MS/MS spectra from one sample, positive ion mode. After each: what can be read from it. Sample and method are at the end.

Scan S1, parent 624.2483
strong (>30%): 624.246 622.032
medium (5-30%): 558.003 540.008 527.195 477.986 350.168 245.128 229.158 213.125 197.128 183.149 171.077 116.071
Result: Ion formula C29H39N5NaO7S+; adduct and structure open. This scan alone may not settle the call. Some main peaks are unassigned, so the spectrum may be mixed. RT = 4.2 min

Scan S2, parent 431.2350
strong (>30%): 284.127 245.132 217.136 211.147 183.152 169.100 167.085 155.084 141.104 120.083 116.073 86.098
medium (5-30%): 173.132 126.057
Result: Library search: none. No formula scored well. Fragments with one fitting formula: 116.073 C5H10NO2+, 86.098 C5H12N+. Often a marker: 86.098 (leucine or isoleucine immonium); isomers are possible. RT = 3.3 min

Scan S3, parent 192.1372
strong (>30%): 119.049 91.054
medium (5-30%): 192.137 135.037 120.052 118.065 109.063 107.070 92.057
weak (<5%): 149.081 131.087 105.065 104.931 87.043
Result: Ion formula C12H18NO+; adduct and structure open. Likely class: Benzene and substituted derivatives. This scan alone may not settle the call. RT = 4.8 min.
Peak assignments: 192.137: C12H18NO+ precursor; 131.087: C10H11+; 119.049: C8H7O+; 118.065: C8H8N+; 91.054: C7H7+

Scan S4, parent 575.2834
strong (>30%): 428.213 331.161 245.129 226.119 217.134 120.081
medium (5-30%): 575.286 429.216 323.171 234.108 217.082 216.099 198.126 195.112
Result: [M+H]+ of C27H38N6O8; probably NC(=O)CCC(NC(=O)C1CCCN1C(=O)C1CCCN1C(=O)C(N)Cc1ccccc1)C(=O)NC(CO)C(=O)O or a near isomer. Likely class: Polypeptides. RT = 2.9 min.
Peak assignments: 575.286: C27H39N6O8+ precursor; 245.129: C14H17N2O2+; 234.108: C8H16N3O5+; 226.119: C10H16N3O3+; 217.134: C13H17N2O+; 216.099: C8H14N3O4+; 195.112: C10H15N2O2+; 120.081: C8H10N+
Structure candidates for C27H38N6O8 [M+H]+, most likely first: NC(=O)CCC(NC(=O)C1CCCN1C(=O)C1CCCN1C(=O)C(N)Cc1ccccc1)C(=O)NC(CO)C(=O)O (76%); something else (24%)

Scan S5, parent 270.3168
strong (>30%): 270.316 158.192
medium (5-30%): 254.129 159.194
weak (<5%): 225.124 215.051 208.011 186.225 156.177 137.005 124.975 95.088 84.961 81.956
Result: Best ion formula, uncertain: C18H40N+. RT = 6.2 min.
Peak assignments: 270.316: C18H40N+ precursor; 158.192: C10H24N+

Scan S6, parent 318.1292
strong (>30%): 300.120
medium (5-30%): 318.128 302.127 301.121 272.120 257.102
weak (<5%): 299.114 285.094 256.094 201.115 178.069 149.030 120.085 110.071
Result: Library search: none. Tentative formulas, best first: C16H20N3O2S+ 0.11. Losses from the precursor: H2O to 300.120. RT = 4.2 min

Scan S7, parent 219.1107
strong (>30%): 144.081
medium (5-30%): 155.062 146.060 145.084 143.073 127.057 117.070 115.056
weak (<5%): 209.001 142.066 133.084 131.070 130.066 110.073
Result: Best ion formula, uncertain: C12H15N2O2+. This scan alone may not settle the call. RT = 2.4 min.
Peak assignments: 155.062: C10H7N2+; 146.060: C9H8NO+; 144.081: C10H10N+; 142.066: C10H8N+; 130.066: C9H8N+; 117.070: C9H9+; 115.056: C9H7+

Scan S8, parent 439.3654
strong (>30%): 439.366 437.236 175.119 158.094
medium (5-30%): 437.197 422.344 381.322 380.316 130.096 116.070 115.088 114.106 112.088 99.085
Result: A weak lead: FA 18:1 amide of arginine, C24H46N4O3, [M+H]+. RT = 6.5 min.
Peak assignments: 439.366: C24H47N4O3+ precursor; 380.316: C23H42NO3+; 175.119: C6H15N4O2+; 130.096: C5H12N3O+; 116.070: C5H10NO2+; 115.088: C5H11N2O+; 112.088: C5H10N3+

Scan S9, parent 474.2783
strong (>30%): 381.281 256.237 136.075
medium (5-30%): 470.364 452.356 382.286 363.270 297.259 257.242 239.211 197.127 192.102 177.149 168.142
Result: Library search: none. Tentative formulas, best first: C26H40N3O3S+ 0.08. RT = 4.5 min

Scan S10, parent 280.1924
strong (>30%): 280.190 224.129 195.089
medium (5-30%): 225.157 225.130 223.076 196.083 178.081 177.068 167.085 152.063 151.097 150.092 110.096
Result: Likely formula C16H25NO3 ([M+H]+, ion C16H26NO3+). RT = 6.7 min.
Peak assignments: 280.190: C16H26NO3+ precursor; 224.129: C12H18NO3+; 167.085: C13H11+; 150.092: C9H12NO+; 110.096: C7H12N+

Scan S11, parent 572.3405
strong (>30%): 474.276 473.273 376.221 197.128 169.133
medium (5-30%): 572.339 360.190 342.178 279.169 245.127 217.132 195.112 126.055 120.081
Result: [M+H]+ of C30H45N5O6; a weak lead is CC(C)CC(NC(=O)C(Cc1ccccc1)NC(=O)C1CCCN1C(=O)C1CCCN1C(=O)C(N)C(C)C)C(=O)O or something close to it. Likely class: Polypeptides. RT = 3.9 min.
Peak assignments: 572.339: C30H46N5O6+ precursor; 473.273: C25H37N4O5+; 217.132: C13H17N2O+; 197.128: C10H17N2O2+; 169.133: C9H17N2O+; 126.055: C6H8NO2+; 120.081: C8H10N+
Structure candidates for C30H45N5O6 [M+H]+, most likely first: CC(C)CC(NC(=O)C(Cc1ccccc1)NC(=O)C1CCCN1C(=O)C1CCCN1C(=O)C(N)C(C)C)C(=O)O (55%); CCC(C)C(NC(=O)C(Cc1ccccc1)NC(=O)C1CCCN1C(=O)C1CCCN1C(=O)C(N)C(C)C)C(=O)O (in silico) (5%); something else (40%)

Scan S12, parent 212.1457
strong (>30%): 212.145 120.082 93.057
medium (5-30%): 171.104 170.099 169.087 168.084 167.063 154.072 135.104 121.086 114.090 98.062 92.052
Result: Likely formula C15H17N ([M+H]+, ion C15H18N+). This scan alone may not settle the call. RT = 7.2 min.
Peak assignments: 212.145: C15H18N+ precursor; 120.082: C8H10N+

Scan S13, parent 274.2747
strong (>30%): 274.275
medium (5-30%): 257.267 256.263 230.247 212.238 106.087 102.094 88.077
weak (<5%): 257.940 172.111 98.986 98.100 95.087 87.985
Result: Best ion formula, uncertain: C16H36NO2+. RT = 5.3 min

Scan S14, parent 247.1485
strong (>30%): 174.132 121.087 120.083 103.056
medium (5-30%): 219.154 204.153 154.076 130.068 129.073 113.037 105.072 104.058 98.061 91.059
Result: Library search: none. Tentative formulas, best first: C11H23N2O2S+ 0.11. RT = 3.7 min

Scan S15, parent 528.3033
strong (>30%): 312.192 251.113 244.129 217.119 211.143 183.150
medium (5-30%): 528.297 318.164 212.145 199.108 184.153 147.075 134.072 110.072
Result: Likely formula C24H41N5O8 ([M+H]+, ion C24H42N5O8+). Likely class: Polypeptides. RT = 2.5 min.
Peak assignments: 528.297: C24H42N5O8+ precursor; 244.129: C10H18N3O4+; 217.119: C9H17N2O4+; 211.143: C11H19N2O2+; 199.108: C9H15N2O3+; 183.150: C10H19N2O+; 147.075: C5H11N2O3+; 134.072: C7H8N3+; 110.072: C5H8N3+

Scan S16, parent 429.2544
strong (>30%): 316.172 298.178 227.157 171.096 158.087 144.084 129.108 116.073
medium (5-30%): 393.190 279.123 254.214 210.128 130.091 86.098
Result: Best ion formula, uncertain: C23H33N4O4+. This scan alone may not settle the call. RT = 4.4 min.
Peak assignments: 316.172: C22H22NO+; 254.214: C15H28NO2+; 227.157: C15H19N2+; 210.128: C15H16N+; 86.098: C5H12N+

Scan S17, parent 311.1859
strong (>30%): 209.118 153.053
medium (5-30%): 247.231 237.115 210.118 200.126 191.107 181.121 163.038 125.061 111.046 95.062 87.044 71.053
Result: Likely formula C17H26O5 ([M+H]+, ion C17H27O5+). This scan alone may not settle the call. RT = 5.6 min.
Peak assignments: 237.115: C13H17O4+; 209.118: C12H17O3+; 191.107: C12H15O2+; 181.121: C11H17O2+; 163.038: C9H7O3+; 153.053: C8H9O3+; 125.061: C7H9O2+; 111.046: C6H7O2+; 87.044: C4H7O2+
Structure candidates for C17H26O5 [M+H]+, most likely first: COCCCOc1cc(CC(C(=O)O)C(C)C)ccc1OC (21%); COc1cc(OCCC(OC)OC)cc2c1CCC(C)(C)O2 (3%); something else (76%)

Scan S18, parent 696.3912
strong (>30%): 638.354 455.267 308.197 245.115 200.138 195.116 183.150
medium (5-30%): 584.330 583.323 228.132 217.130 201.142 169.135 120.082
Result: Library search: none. No formula scored well. RT = 4.5 min

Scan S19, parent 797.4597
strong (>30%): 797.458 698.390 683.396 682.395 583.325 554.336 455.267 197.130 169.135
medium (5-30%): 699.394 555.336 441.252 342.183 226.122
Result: Likely formula C40H60N8O9 ([M+H]+, ion C40H61N8O9+). RT = 3.8 min.
Peak assignments: 797.458: C40H61N8O9+ precursor; 698.390: C35H52N7O8+; 226.122: C15H16NO+; 197.130: C10H17N2O2+; 169.135: C9H17N2O+
Structure candidates for C40H60N8O9 [M+H]+, most likely first: CC(C)CC(NC(=O)C(Cc1ccccc1)NC(=O)C1CCCN1C(=O)C1CCCN1C(=O)C(N)C(C)C)C(=O)NC(CCC(N)=O)C(=O)N1CCCC1C(=O)O (12%); something else (88%)

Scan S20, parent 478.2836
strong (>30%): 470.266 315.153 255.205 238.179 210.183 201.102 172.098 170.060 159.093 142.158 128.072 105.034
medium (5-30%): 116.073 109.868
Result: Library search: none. No formula scored well. Fragments with one fitting formula: 142.158 C9H20N+. RT = 5.2 min

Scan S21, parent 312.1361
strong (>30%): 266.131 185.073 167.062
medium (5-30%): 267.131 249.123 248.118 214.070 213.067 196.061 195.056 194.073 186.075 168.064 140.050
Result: [M+H]+ of C17H17N3O3; best candidate, uncertain: CC(C)C(NC(=O)c1cc2c(cn1)[nH]c1ccccc12)C(=O)O. RT = 5.7 min.
Peak assignments: 266.131: C16H16N3O+; 248.118: C16H14N3+; 213.067: C12H9N2O2+; 195.056: C12H7N2O+; 194.073: C12H8N3+; 185.073: C11H9N2O+; 167.062: C11H7N2+; 140.050: C10H6N+
Structure candidates for C17H17N3O3 [M+H]+, most likely first: CC(C)C(NC(=O)c1cc2c(cn1)[nH]c1ccccc12)C(=O)O (55%); CC(C)C(NC(=O)c1nccc2c1[nH]c1ccccc12)C(=O)O (in silico) (5%); something else (40%)

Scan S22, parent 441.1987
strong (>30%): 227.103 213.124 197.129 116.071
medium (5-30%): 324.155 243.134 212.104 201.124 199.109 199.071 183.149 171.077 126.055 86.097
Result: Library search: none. No formula scored well. Fragments with one fitting formula: 116.071 C5H10NO2+, 86.097 C5H12N+. Often a marker: 86.097 (leucine or isoleucine immonium); isomers are possible. RT = 2.8 min

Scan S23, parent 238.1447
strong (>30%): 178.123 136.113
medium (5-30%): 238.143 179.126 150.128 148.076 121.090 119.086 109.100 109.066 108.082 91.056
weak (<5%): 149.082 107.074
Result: Likely formula C13H19NO3 ([M+H]+, ion C13H20NO3+). RT = 5.1 min.
Peak assignments: 238.143: C13H20NO3+ precursor; 178.123: C11H16NO+; 150.128: C10H16N+; 148.076: C9H10NO+; 136.113: C9H14N+; 119.086: C9H11+; 109.100: C8H13+; 109.066: C7H9O+; 108.082: C7H10N+

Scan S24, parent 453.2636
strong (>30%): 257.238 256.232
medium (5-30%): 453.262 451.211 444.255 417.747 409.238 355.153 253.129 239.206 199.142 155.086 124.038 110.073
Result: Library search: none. No formula scored well. RT = 4.6 min

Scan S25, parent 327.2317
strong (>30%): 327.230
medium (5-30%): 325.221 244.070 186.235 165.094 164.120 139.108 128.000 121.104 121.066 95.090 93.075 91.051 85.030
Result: Best ion formula, uncertain: C20H32NaO2+. This ion alone may not settle the call. RT = 7.5 min

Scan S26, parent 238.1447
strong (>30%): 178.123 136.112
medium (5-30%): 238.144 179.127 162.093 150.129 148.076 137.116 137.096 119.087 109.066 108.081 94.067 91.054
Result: Likely formula C13H19NO3 ([M+H]+, ion C13H20NO3+). RT = 5.1 min.
Peak assignments: 238.144: C13H20NO3+ precursor; 178.123: C11H16NO+; 162.093: C10H12NO+; 150.129: C10H16N+; 148.076: C9H10NO+; 137.096: C9H13O+; 136.112: C9H14N+; 119.087: C9H11+; 109.066: C7H9O+; 108.081: C7H10N+; 94.067: C6H8N+; 91.054: C7H7+

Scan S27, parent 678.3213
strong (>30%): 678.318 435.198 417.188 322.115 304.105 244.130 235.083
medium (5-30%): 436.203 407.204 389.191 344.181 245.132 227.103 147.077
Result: Best ion formula, uncertain: C29H44N9O10+. RT = 2.5 min.
Peak assignments: 678.318: C29H44N9O10+ precursor; 147.077: C5H11N2O3+

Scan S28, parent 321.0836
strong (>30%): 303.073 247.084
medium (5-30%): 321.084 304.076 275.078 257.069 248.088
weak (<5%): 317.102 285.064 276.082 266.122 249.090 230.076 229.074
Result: Likely formula C18H12N2O4 ([M+H]+, ion C18H13N2O4+). RT = 4.8 min

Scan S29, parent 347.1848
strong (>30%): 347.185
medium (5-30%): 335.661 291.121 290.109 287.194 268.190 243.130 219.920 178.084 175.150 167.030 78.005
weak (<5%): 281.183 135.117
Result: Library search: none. No formula scored well. Losses from the precursor: C4H8 to 291.121. RT = 6.4 min

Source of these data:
Source given for the study: environmental samples
Mass spectrometer: maXis
Preparation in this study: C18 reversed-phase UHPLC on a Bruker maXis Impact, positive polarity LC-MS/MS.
Run details: material: bacterial isolate; setting: cave
Dataset: Cave Bacteria Metabolic Profiling
Accession: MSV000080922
